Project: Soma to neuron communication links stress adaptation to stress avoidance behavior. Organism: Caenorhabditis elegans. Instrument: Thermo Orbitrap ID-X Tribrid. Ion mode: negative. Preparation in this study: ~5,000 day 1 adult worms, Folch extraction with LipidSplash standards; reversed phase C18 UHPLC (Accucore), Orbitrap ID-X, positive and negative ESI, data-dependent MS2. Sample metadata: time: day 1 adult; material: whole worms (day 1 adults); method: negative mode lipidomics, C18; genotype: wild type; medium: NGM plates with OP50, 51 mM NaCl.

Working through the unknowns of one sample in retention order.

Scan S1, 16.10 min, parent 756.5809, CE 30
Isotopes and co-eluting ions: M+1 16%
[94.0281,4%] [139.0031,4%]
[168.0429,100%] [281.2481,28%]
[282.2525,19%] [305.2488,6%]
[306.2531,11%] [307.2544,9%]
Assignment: A weak lead: PE O-38:3, C43H82NO7P, [M-H]-. The selected precursor is its M+2 isotope peak.

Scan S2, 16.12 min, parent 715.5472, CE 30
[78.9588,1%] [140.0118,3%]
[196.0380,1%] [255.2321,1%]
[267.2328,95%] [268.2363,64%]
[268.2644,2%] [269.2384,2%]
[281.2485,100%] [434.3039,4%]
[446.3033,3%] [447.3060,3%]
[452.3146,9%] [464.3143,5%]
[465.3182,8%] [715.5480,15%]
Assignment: Tentative composition C40H77NO7P-.

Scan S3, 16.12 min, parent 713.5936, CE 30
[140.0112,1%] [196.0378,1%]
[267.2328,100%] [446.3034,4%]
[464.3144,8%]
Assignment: Formula candidates: C42H81O8- (score 0.64, explains 72%). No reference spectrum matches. The spectrum may be mixed.
